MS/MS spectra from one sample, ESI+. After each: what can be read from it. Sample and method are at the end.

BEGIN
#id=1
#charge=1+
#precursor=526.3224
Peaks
179.179 : 100% (C13H23+)
197.190 : 98% (C13H25O+)
85.029 : 85% (C4H5O2+)
145.049 : 84% (C6H9O4+)
123.117 : 52% (C9H15+)
133.050 : 43% (C5H9O4+)
127.039 : 39% (C6H7O3+)
97.029 : 38% (C5H5O2+)
163.060 : 37% (C6H11O5+)
109.101 : 36% (C8H13+)
115.039 : 29% (C5H7O3+)
137.133 : 25% (C10H17+)
95.086 : 18% (C7H11+)
73.029 : 18% (C3H5O2+)
97.102 : 12% (C7H13+)
81.071 : 8% (C6H9+)
69.034 : 7% (C4H5O+)
57.034 : 7% (C3H5O+)
83.086 : 7% (C6H11+)
109.029 : 6% (C6H5O2+)
150.076 : 5% (C5H12NO4+)
259.081 : 5% (C11H15O7+)
359.245 : 5%
139.148 : 5% (C10H19+)
115.112 : 4% (C7H15O+)
241.071 : 4% (C11H13O6+)
223.060 : 4% (C11H11O5+)
177.165 : 4%
91.039 : 4%
61.029 : 4%
99.044 : 4%
67.064 : 4%
223.882 : 3%
193.049 : 3%
243.766 : 3%
END
[M+NH4]+ of C24H44O11; a weak lead is CC(O)CCC1C(C)CC(OC2OC(COC3OCC(O)(CO)C3O)C(O)C(O)C2O)CC1(C)C or something close to it. RT = 4.4 min

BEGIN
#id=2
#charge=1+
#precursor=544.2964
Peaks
155.143 : 100% (C10H19O+)
215.164 : 83% (C12H23O3+)
137.132 : 38% (C10H17+)
233.175 : 16% (C12H25O4+)
197.154 : 14% (C12H21O2+)
133.049 : 12% (C5H9O4+)
115.039 : 12% (C5H7O3+)
81.070 : 9% (C6H9+)
97.029 : 6% (C5H5O2+)
95.086 : 5% (C7H11+)
87.045 : 5% (C4H7O2+)
179.143 : 5% (C12H19O+)
161.132 : 3%
69.034 : 3%
85.029 : 3%
150.076 : 2%
END
Ion C23H46NO13+, likely [M+NH4]+ of C23H42O13; structure open. Class: Fatty Acyls. RT = 4.5 min

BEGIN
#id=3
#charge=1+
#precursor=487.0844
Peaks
487.084 : 100% (C21H20NaO12+ precursor)
325.031 : 23% (C15H10NaO7+)
185.042 : 12% (C6H10NaO5+)
324.023 : 5% (C15H9NaO7+•)
117.928 : 3%
302.164 : 2%
125.958 : 2%
93.096 : 2%
59.067 : 2%
52.050 : 2%
END
[M+Na]+ of C21H20O12; a weak lead is Hyperoside, O=c1c(OC2OC(CO)C(O)C(O)C2O)c(-c2ccc(O)c(O)c2)oc2cc(O)cc(O)c12 or something close to it. Class: Flavonoids. RT = 4.6 min.
Chance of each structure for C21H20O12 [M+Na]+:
  63% Hyperoside, O=c1c(OC2OC(CO)C(O)C(O)C2O)c(-c2ccc(O)c(O)c2)oc2cc(O)cc(O)c12
  8% Isoquercitroside, O=c1c(OC2OC(C(O)CO)C(O)C2O)c(-c2ccc(O)c(O)c2)oc2cc(O)cc(O)c12
  29% none of these

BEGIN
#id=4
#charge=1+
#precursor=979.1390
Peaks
325.032 : 100% (C15H10NaO7+)
501.064 : 77% (C21H18NaO13+)
199.021 : 11% (C6H8NaO6+)
627.062 : 9%
778.689 : 7%
558.336 : 6%
434.384 : 6%
END
Best ion formula, uncertain: C42H36NaO26+. Class: Tannins. RT = 4.6 min

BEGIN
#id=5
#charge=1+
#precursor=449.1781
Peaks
287.125 : 100% (C15H20NaO4+)
449.178 : 99% (C21H30NaO9+ precursor)
287.056 : 24%
351.840 : 4%
388.124 : 4%
218.215 : 4%
134.137 : 4%
136.026 : 4%
END
Best ion formula, uncertain: C21H30NaO9+. RT = 4.6 min

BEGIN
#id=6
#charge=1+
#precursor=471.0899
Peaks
471.090 : 100% (C21H20NaO11+ precursor)
309.037 : 26% (C15H10NaO6+)
185.042 : 12% (C6H10NaO5+)
308.028 : 7%
336.780 : 4%
336.742 : 4%
462.176 : 2%
456.820 : 2%
395.319 : 2%
82.875 : 2%
103.085 : 2%
END
Likely quercitrin, CC1OC(Oc2c(-c3ccc(O)c(O)c3)oc3cc(O)cc(O)c3c2=O)C(O)C(O)C1O or a close isomer (C21H20O11, [M+Na]+). Class: Flavonoids. This scan alone may not settle the call. RT = 4.8 min.
Chance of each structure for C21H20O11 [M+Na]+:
  10% Kaempferol-3-O-glucoside, O=c1c(OC2OC(CO)C(O)C(O)C2O)c(-c2ccc(O)cc2)oc2cc(O)cc(O)c12
  3% quercitrin, CC1OC(Oc2c(-c3ccc(O)c(O)c3)oc3cc(O)cc(O)c3c2=O)C(O)C(O)C1O
  87% none of these

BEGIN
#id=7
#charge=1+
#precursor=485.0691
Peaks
309.037 : 100% (C15H10NaO6+)
485.066 : 29% (C21H18NaO12+ precursor)
336.734 : 12%
336.771 : 9%
173.946 : 5%
231.140 : 5%
203.245 : 5%
83.091 : 5%
END
Best ion formula, uncertain: C21H18NaO12+. RT = 4.9 min

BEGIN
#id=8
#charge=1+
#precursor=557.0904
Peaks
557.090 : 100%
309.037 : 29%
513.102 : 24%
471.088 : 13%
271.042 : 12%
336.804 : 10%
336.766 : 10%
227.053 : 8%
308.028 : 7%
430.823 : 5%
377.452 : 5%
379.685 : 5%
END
Ion C24H22NaO14+, likely [M+Na]+ of C24H22O14; structure open. RT = 5.0 min

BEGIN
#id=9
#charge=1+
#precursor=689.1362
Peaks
153.018 : 100% (C7H5O4+)
127.039 : 25% (C6H7O3+)
319.008 : 10%
109.029 : 7% (C6H5O2+)
336.794 : 6%
69.034 : 5% (C4H5O+)
393.081 : 4% (C18H17O10+)
81.034 : 4%
676.816 : 4%
272.786 : 3%
588.858 : 3%
261.040 : 3%
345.795 : 3%
140.946 : 3%
61.914 : 2%
75.027 : 2%
END
Ion C31H29O18+, likely [M+H]+ of C31H28O18; structure open. RT = 5.1 min

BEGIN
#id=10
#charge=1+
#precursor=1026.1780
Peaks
277.034 : 100% (C13H9O7+)
303.013 : 89%
839.129 : 46% (C38H31O22+)
393.081 : 36% (C18H17O10+)
319.009 : 12%
109.029 : 12% (C6H5O2+)
81.034 : 10% (C5H5O+)
519.112 : 9% (C24H23O13+)
235.024 : 7% (C11H7O6+)
275.019 : 6% (C13H7O7+)
375.072 : 6% (C18H15O9+)
127.039 : 6% (C6H7O3+)
291.013 : 5% (C13H7O8+)
263.018 : 4%
219.029 : 4%
429.045 : 4%
321.024 : 3%
445.043 : 3%
273.003 : 3%
245.008 : 3%
276.026 : 2%
259.024 : 2%
247.024 : 2%
END
Best ion formula, uncertain: C45H40NO27+. Class: Tannins. RT = 5.2 min

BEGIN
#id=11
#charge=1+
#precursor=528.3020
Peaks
199.169 : 100% (C12H23O2+)
181.159 : 31% (C12H21O+)
115.039 : 27% (C5H7O3+)
133.050 : 23% (C5H9O4+)
163.148 : 18% (C12H19+)
97.029 : 12% (C5H5O2+)
87.045 : 8% (C4H7O2+)
85.029 : 6% (C4H5O2+)
145.050 : 5% (C6H9O4+)
336.796 : 4%
69.034 : 3%
450.056 : 2%
139.050 : 2%
130.951 : 2%
385.432 : 2%
116.133 : 2%
END
Ion C23H46NO12+, likely [M+NH4]+ of C23H42O12; structure open. RT = 5.2 min

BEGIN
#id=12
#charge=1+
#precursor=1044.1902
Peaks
153.018 : 100% (C7H5O4+)
277.034 : 80% (C13H9O7+)
303.013 : 34%
671.122 : 12%
127.039 : 12% (C6H7O3+)
689.131 : 11% (C38H25O13+)
336.787 : 9%
261.039 : 9% (C13H9O6+)
321.024 : 7% (C14H9O9+)
109.029 : 6% (C6H5O2+)
857.128 : 6% (C34H33O26+)
745.816 : 6%
272.783 : 5%
687.957 : 5%
352.348 : 4%
285.297 : 4%
END
Best ion formula, uncertain: C45H42NO28+. This ion alone may not settle the call. RT = 5.3 min

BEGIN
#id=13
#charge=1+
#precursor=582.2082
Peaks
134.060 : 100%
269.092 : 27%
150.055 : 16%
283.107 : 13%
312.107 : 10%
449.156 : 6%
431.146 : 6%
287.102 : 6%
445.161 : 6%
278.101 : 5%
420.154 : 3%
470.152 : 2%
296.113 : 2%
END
Formula candidates: C29H32N3O10+ 0.26. RT = 5.7 min

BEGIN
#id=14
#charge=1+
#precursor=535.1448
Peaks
303.050 : 100% (C15H11O7+)
159.029 : 92% (C6H7O5+)
131.034 : 51% (C5H7O4+)
113.024 : 34% (C5H5O3+)
85.029 : 16% (C4H5O2+)
215.091 : 10% (C10H15O5+)
97.029 : 5% (C5H5O2+)
336.827 : 4%
197.080 : 3%
END
[M+H]+ of C25H26O13; a weak lead is Parthenosin, CCCCOC(=O)C1OC(Oc2c(-c3ccc(O)c(O)c3)oc3cc(O)cc(O)c3c2=O)C(O)C(O)C1O or something close to it. Class: Flavonoids. RT = 5.8 min.
Chance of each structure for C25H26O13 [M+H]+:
  68% Parthenosin, CCCCOC(=O)C1OC(Oc2c(-c3ccc(O)c(O)c3)oc3cc(O)cc(O)c3c2=O)C(O)C(O)C1O
  6% CCCCOC1OC(C(=O)Oc2c(-c3ccc(O)c(O)c3)oc3cc(O)cc(O)c3c2=O)C(O)C(O)C1O
  26% none of these

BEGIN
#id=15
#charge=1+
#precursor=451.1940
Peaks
451.194 : 100% (C21H32NaO9+ precursor)
288.133 : 17% (C15H21NaO4+•)
289.141 : 10% (C15H22NaO4+)
185.042 : 7% (C6H10NaO5+)
420.175 : 3% (C20H29NaO8+•)
421.183 : 1% (C20H30NaO8+ loss of CH2O)
215.068 : 1% (C11H12NaO3+)
273.110 : 1%
END
[M+Na]+ of C21H32O9; a weak lead is CCCCOCC=Cc1cc(OC)c(OC2OC(CO)C(O)C(O)C2O)c(OC)c1 or something close to it. Class: Organooxygen compounds. RT = 6.1 min.
Chance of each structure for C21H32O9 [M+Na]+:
  65% CCCCOCC=Cc1cc(OC)c(OC2OC(CO)C(O)C(O)C2O)c(OC)c1
  35% none of these

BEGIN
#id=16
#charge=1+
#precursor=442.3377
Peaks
59.050 : 100% (C3H7O+)
117.091 : 62% (C6H13O2+)
175.133 : 22% (C9H19O3+)
233.175 : 8% (C12H25O4+)
425.310 : 6% (C21H45O8+ loss of NH3)
57.034 : 6% (C3H5O+)
115.076 : 5% (C6H11O2+)
99.081 : 3%
101.097 : 3%
251.186 : 2%
END
[M+NH4]+ of C21H44O8, probably PPG (7), CC(O)COC(C)COC(C)COC(C)COC(C)COC(C)COC(C)CO. Class: Organooxygen compounds. RT = 6.2 min.
Chance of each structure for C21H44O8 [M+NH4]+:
  86% PPG (7), CC(O)COC(C)COC(C)COC(C)COC(C)COC(C)COC(C)CO
  3% CC(O)COCC(C)OCC(C)OCC(C)OCC(C)OCC(C)OCC(C)O
  11% none of these

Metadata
Organism: Euphorbia milii var. splendens
Instrument: Orbitrap Fusion
Study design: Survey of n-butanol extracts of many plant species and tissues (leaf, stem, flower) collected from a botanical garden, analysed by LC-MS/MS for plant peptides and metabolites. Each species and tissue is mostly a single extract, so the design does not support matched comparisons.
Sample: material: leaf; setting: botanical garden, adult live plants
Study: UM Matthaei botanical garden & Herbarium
Tags: Plant peptides
Repository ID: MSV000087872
